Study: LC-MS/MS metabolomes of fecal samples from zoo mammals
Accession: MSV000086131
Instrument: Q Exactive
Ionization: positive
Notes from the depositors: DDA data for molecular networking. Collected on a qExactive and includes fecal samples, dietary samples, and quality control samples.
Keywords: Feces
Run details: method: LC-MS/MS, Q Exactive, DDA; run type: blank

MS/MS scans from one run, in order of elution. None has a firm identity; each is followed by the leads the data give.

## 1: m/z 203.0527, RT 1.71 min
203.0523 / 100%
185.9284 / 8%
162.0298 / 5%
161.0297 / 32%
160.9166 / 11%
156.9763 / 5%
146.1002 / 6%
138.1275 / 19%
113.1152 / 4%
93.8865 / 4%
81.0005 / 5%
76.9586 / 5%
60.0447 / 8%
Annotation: Ion formula probably C6H12NaO6+. Possibly formed in the source.

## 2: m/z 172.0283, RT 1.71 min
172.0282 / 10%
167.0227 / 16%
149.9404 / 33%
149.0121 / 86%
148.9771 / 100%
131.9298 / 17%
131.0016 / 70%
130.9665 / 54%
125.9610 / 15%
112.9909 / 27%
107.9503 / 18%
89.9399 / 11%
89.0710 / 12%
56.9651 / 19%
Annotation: Reads as calcium adduct ion (CaC6H9N2Na+). Confidence 0.75.

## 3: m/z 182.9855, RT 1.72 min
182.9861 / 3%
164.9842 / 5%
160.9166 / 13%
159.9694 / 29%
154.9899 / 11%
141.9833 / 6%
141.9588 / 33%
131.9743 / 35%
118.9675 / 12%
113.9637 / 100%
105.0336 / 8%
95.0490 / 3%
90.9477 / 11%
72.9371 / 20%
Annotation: Likely inorganic or metal-containing ion. Confidence 0.80.
